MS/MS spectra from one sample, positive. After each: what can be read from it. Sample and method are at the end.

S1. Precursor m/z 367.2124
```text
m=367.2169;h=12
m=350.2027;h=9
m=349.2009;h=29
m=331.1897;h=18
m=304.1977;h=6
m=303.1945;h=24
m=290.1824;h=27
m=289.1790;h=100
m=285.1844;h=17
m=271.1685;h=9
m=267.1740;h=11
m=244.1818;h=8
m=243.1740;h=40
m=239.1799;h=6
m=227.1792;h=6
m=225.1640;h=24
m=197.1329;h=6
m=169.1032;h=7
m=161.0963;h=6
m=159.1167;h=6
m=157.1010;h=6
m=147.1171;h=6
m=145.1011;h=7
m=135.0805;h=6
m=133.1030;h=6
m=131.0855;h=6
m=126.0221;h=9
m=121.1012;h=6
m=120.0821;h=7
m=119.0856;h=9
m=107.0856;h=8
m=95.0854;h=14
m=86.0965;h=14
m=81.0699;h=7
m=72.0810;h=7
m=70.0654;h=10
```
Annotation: Formula candidates: C21H27N4O2+, score 0.49. Precursor loses H2O to 349.2009, 2 H2O to 331.1897. By mass alone: 159.1167 C12H15+, 157.1010 C12H13+, 147.1171 C11H15+, 145.1011 C11H13+, 131.0855 C10H11+, 121.1012 C9H13+, 119.0856 C9H11+, 107.0856 C8H11+, 95.0854 C7H11+, 86.0965 C5H12N+, 81.0699 C6H9+, 72.0810 C4H10N+, 70.0654 C4H8N+. It comes off at 2.7 min.

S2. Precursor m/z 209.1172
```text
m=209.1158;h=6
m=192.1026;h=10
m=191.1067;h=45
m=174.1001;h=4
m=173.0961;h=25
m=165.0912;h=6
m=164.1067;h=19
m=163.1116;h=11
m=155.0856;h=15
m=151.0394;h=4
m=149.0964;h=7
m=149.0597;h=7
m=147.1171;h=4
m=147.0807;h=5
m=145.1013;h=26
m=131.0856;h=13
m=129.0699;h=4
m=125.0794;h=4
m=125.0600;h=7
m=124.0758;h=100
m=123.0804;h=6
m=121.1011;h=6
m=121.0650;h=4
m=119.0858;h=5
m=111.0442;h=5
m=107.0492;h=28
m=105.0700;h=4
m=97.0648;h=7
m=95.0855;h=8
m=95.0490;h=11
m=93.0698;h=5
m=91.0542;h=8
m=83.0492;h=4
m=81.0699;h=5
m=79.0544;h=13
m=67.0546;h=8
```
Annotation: Composition C12H17O3+; not identified further. It comes off at 2.8 min.
Fragment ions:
- 209.1158 = precursor
- 191.1067 = C12H15O2+
- 173.0961 = C12H13O+
- 165.0912 = C10H13O2+
- 163.1116 = C11H15O+
- 155.0856 = C12H11+
- 149.0964 = C10H13O+
- 149.0597 = C9H9O2+
- 147.0807 = C10H11O+
- 145.1013 = C11H13+
- 131.0856 = C10H11+
- 125.0600 = C7H9O2+
- 123.0804 = C8H11O+
- 121.1011 = C9H13+
- 121.0650 = C8H9O+
- 119.0858 = C9H11+
- 111.0442 = C6H7O2+
- 107.0492 = C7H7O+
- 105.0700 = C8H9+
- 97.0648 = C6H9O+
- 95.0855 = C7H11+
- 95.0490 = C6H7O+
- 93.0698 = C7H9+
- 91.0542 = C7H7+
- 83.0492 = C5H7O+
- 81.0699 = C6H9+
- 79.0544 = C6H7+
- 67.0546 = C5H7+

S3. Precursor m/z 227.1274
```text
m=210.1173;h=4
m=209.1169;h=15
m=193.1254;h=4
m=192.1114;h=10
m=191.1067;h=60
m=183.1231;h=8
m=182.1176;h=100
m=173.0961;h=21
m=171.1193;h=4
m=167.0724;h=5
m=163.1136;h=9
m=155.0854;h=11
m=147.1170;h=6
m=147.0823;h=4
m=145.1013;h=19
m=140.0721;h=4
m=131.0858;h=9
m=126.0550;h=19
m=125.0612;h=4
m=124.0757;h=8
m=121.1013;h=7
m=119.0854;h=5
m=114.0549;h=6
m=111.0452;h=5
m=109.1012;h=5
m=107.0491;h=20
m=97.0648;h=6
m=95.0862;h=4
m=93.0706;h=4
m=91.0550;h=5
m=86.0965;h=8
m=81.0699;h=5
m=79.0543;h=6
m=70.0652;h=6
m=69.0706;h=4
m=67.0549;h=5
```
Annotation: C12H19O4+; most likely C12H18O4 as [M+H]+. No structure assigned. It comes off at 2.8 min.
Fragment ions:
- 209.1169 = C12H17O3+
- 191.1067 = C12H15O2+
- 173.0961 = C12H13O+
- 155.0854 = C12H11+
- 147.1170 = C11H15+
- 145.1013 = C11H13+
- 131.0858 = C10H11+
- 121.1013 = C9H13+
- 119.0854 = C9H11+
- 111.0452 = C6H7O2+
- 109.1012 = C8H13+
- 107.0491 = C7H7O+
- 97.0648 = C6H9O+
- 95.0862 = C7H11+
- 91.0550 = C7H7+
- 81.0699 = C6H9+
- 79.0543 = C6H7+
- 69.0706 = C5H9+
- 67.0549 = C5H7+

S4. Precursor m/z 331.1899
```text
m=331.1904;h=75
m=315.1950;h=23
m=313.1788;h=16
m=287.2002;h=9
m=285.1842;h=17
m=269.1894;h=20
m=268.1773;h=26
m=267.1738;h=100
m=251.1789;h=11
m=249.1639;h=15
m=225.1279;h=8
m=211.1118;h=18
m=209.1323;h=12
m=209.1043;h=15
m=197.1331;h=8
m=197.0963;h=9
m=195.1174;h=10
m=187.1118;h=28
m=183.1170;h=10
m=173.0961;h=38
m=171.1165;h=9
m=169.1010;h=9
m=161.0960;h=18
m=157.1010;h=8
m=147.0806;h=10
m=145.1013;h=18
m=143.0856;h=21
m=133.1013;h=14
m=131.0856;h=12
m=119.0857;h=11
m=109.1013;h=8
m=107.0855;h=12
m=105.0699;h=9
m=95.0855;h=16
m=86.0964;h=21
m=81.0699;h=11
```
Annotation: Precursor loses H2O to 313.1788, CH2O2 to 285.1842, CH2O2 + H2O to 267.1738. By mass alone: 171.1165 C13H15+, 169.1010 C13H13+, 157.1010 C12H13+, 145.1013 C11H13+, 143.0856 C11H11+, 133.1013 C10H13+, 131.0856 C10H11+, 119.0857 C9H11+, 109.1013 C8H13+, 107.0855 C8H11+, 105.0699 C8H9+, 95.0855 C7H11+, 86.0964 C5H12N+, 81.0699 C6H9+. Commonly read as 86.0964 (leucine or isoleucine immonium), though other structures fit. It comes off at 2.8 min.

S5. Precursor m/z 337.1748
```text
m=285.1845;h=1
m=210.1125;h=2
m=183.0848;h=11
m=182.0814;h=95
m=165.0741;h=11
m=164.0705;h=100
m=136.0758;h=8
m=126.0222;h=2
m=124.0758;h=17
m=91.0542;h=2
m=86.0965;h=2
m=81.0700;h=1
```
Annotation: Tentative composition C17H25N2O5+. This ion alone may not settle the call. It comes off at 2.9 min.
Fragment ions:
- 182.0814 = C9H12NO3+
- 164.0705 = C9H10NO2+
- 136.0758 = C8H10NO+
- 124.0758 = C7H10NO+

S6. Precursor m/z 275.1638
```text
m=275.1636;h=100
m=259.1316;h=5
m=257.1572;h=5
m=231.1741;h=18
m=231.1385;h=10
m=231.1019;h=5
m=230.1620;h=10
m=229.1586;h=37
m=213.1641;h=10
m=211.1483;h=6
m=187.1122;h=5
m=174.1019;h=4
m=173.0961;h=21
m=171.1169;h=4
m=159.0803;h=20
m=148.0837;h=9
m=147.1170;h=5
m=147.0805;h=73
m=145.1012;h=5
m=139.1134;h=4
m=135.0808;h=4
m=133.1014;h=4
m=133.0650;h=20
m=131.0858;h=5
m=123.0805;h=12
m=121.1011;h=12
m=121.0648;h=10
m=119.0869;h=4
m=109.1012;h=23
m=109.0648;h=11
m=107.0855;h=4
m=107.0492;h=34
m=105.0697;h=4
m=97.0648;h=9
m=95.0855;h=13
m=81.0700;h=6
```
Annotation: [M+H]+ of C17H22O3; best candidate, uncertain: Podocarpic acid, CC1(C(=O)O)CCCC2(C)c3cc(O)ccc3CCC12. It comes off at 3.0 min.
Fragment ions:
- 275.1636 = precursor
- 259.1316 = C16H19O3+
- 231.1741 = C16H23O+
- 231.1385 = C15H19O2+
- 231.1019 = C14H15O3+
- 229.1586 = C16H21O+
- 213.1641 = C16H21+
- 211.1483 = C16H19+
- 187.1122 = C13H15O+
- 173.0961 = C12H13O+
- 171.1169 = C13H15+
- 159.0803 = C11H11O+
- 147.1170 = C11H15+
- 147.0805 = C10H11O+
- 145.1012 = C11H13+
- 135.0808 = C9H11O+
- 133.1014 = C10H13+
- 133.0650 = C9H9O+
- 131.0858 = C10H11+
- 123.0805 = C8H11O+
- 121.1011 = C9H13+
- 121.0648 = C8H9O+
- 109.1012 = C8H13+
- 109.0648 = C7H9O+
- 107.0855 = C8H11+
- 107.0492 = C7H7O+
- 105.0697 = C8H9+
- 97.0648 = C6H9O+
- 95.0855 = C7H11+
- 81.0700 = C6H9+
Candidates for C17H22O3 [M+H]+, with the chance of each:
- Podocarpic acid, CC1(C(=O)O)CCCC2(C)c3cc(O)ccc3CCC12 (0.54)
- 13-Hydroxy-8,11,13-podocarpatrien-18-oic acid, CC1(C(=O)O)CCCC2(C)c3ccc(O)cc3CCC12 (0.16)
- other (0.30)

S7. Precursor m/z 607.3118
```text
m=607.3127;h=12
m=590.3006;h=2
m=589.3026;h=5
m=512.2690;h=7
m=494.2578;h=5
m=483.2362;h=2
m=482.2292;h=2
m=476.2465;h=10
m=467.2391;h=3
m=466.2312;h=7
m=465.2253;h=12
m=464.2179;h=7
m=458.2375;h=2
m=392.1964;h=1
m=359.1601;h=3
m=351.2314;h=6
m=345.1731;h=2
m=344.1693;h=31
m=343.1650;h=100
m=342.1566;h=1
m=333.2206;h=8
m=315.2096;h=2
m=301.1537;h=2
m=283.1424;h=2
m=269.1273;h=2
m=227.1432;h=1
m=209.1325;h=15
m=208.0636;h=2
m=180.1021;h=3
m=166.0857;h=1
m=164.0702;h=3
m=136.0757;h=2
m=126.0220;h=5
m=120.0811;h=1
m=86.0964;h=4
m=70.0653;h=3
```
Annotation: C33H43N4O7+; most likely C33H42N4O7 as [M+H]+. No structure assigned. It comes off at 3.0 min.
Fragment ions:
- 607.3127 = precursor
- 589.3026 = C33H41N4O6+
- 466.2312 = C26H32N3O5+
- 465.2253 = C28H33O6+
- 464.2179 = C26H30N3O5+
- 351.2314 = C24H31O2+
- 343.1650 = C19H23N2O4+
- 333.2206 = C24H29O+
- 209.1325 = C16H17+
- 86.0964 = C5H12N+

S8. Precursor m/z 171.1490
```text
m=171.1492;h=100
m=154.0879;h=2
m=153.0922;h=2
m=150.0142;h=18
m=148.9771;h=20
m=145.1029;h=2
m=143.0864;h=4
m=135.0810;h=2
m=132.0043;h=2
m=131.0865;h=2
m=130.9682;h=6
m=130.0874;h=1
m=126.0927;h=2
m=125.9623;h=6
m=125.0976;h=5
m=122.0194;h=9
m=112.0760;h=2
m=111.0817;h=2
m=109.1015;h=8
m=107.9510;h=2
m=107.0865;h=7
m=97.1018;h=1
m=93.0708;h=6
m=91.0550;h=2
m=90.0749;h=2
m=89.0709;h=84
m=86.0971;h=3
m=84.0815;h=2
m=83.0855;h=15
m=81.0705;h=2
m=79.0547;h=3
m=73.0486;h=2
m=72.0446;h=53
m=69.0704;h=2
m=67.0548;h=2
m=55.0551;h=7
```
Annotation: [M+H]+ of C9H18N2O; best candidate, uncertain: 3-Cyclohexyl-1,1-dimethylurea, CN(C)C(=O)NC1CCCCC1. It comes off at 3.0 min.
Fragment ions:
- 171.1492 = precursor
- 109.1015 = C8H13+
- 107.0865 = C8H11+
- 93.0708 = C7H9+
- 89.0709 = C3H9N2O+
- 83.0855 = C6H11+
- 72.0446 = C3H6NO+
- 55.0551 = C4H7+
Candidates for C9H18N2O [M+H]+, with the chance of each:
- 3-Cyclohexyl-1,1-dimethylurea, CN(C)C(=O)NC1CCCCC1 (0.62)
- other (0.38)

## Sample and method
Organism or sample type: Mus musculus
Mass spectrometer: Q Exactive
Preparation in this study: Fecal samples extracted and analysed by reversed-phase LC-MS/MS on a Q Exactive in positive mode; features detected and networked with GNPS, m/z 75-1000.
Material: feces
Treatment: intermittent hypoxia and hypercapnia
Genotype: Ldlr knockout
Health: obstructive sleep apnea model
Medium: high-fat diet
Time: age 15.5 weeks
Method: RPLC positive mode Q Exactive
Title: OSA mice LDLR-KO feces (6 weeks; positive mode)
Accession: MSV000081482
